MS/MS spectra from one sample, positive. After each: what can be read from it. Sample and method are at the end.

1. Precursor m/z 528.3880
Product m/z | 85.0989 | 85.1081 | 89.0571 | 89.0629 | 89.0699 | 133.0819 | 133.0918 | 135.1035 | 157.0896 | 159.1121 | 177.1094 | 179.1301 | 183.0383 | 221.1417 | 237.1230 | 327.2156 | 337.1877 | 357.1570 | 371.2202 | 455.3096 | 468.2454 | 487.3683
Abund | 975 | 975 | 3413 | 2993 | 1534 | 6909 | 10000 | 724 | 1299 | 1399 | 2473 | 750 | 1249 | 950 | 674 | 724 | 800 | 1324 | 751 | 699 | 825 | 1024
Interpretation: Best ion formula, uncertain: C29H54NO7+. Much of the strong signal is not assigned to this ion. Elutes at 565 s.

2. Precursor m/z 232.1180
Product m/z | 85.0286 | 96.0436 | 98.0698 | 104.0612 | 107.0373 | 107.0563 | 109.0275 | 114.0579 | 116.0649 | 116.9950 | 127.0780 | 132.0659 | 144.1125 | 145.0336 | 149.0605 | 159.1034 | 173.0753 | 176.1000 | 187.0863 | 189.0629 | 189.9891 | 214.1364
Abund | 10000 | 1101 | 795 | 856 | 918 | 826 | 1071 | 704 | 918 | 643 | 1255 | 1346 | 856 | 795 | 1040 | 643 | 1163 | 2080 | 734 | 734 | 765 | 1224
annotation | C4H5O2+ | C5H6NO+ | - | - | - | - | C6H5O2+ | - | - | - | - | C5H10NO3+ | - | - | C9H9O2+ loss of CH9NO3 | - | - | - | - | - | - | -
Interpretation: Best ion formula, uncertain: C10H18NO5+. Elutes at 138 s.

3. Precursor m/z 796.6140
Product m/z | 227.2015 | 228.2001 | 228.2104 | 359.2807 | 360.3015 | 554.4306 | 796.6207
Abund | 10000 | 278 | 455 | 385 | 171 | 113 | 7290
annotation | C14H27O2+ | - | - | - | - | - | C42H86NO12+ precursor
Interpretation: [M+NH4]+ of C42H82O12; a weak lead is CCCCCCCCCCCC(=O)OCCOCCOCCOCCOCCOCCOCCOCCOCCOC(=O)CCCCCCCCCCC or something close to it. Elutes at 807 s.
Chance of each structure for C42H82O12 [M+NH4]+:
  CCCCCCCCCCCC(=O)OCCOCCOCCOCCOCCOCCOCCOCCOCCOC(=O)CCCCCCCCCCC (0.56)
  CCCCCCCCCCCCCC(=O)OCCOCCOCCOCCOCCOCCOCCOCCOCCOC(=O)CCCCCCCCC (in silico) (0.03)
  something else (0.41)

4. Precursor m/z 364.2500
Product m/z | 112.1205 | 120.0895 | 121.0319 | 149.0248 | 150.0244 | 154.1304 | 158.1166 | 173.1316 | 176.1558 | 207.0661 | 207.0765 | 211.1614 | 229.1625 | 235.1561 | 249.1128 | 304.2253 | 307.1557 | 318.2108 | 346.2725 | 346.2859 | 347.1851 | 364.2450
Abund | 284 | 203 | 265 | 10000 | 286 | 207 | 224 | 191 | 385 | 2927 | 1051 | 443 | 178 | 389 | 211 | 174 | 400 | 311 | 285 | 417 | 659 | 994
annotation | - | - | - | C8H5O3+ | - | - | - | - | - | C11H11O4+ | - | - | - | - | - | - | - | - | - | - | - | C21H34NO4+ precursor
Interpretation: Best ion formula, uncertain: C21H34NO4+. Elutes at 280 s.

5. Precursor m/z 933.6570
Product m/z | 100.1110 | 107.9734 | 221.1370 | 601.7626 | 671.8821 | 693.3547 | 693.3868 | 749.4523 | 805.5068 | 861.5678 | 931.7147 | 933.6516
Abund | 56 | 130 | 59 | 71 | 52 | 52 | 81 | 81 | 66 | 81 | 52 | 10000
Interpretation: Best ion formula, uncertain: C48H94NaO15+. This ion alone may not settle the call. Elutes at 800 s.

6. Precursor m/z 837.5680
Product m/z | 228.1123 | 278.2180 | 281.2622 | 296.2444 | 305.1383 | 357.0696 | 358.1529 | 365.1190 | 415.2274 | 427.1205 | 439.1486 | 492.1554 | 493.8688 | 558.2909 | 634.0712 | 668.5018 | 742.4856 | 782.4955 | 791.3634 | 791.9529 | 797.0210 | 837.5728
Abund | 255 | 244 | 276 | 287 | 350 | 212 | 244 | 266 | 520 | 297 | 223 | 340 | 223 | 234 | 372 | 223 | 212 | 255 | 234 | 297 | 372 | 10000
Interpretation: Best ion formula, uncertain: C42H86KO13+. This ion alone may not settle the call. Elutes at 780 s.

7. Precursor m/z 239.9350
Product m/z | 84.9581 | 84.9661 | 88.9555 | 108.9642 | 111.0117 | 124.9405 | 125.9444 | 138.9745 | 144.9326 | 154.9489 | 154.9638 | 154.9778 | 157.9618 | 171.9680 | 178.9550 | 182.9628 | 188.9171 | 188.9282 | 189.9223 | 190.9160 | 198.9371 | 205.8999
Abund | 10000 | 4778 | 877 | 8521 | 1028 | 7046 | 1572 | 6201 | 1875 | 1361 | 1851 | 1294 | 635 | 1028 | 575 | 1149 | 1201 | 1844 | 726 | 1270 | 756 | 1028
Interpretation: Reads as inorganic or metal-containing ion. Elutes at 23 s.

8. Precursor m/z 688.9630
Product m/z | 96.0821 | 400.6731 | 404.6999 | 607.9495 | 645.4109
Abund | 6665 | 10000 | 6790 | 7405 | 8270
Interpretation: Reads as inorganic or metal-containing ion. Elutes at 355 s.

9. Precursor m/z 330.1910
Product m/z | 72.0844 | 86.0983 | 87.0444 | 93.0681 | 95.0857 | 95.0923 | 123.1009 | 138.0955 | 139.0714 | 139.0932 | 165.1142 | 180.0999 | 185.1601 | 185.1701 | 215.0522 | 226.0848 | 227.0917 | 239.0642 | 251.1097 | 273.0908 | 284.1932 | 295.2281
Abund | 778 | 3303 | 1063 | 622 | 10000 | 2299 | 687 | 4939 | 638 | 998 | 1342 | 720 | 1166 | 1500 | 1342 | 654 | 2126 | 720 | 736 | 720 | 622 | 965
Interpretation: Best ion formula, uncertain: C16H28NO6+. Elutes at 210 s.

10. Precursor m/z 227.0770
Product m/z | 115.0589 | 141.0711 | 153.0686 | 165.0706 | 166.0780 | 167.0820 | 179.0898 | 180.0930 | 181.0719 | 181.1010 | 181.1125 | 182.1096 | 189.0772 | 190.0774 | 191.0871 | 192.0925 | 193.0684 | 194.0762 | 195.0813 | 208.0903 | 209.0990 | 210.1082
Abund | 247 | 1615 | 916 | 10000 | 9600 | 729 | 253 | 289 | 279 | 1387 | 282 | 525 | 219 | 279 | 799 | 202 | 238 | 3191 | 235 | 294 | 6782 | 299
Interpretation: Probably not a sample metabolite as such: calcium adduct ion, CaC13H15O+. Elutes at 465 s.

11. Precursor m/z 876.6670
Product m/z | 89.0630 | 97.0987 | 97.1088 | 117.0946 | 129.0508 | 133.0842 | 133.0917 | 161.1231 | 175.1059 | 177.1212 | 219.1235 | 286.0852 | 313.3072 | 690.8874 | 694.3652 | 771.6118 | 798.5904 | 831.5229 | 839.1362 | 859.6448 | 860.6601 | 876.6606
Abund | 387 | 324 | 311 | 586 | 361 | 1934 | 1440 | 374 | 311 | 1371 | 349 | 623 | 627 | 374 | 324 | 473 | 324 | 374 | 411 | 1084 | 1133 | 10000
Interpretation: Best ion formula, uncertain: C44H94NO15+. This spectrum alone may not be enough to confirm it. Elutes at 736 s.

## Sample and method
Source given for the study: cover crops
Preparation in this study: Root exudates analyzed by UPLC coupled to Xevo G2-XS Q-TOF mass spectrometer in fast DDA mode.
This injection: material: root exudate
Dataset: CoverCrop RootExudates LCMS/MS DDA
Keywords: cover crops
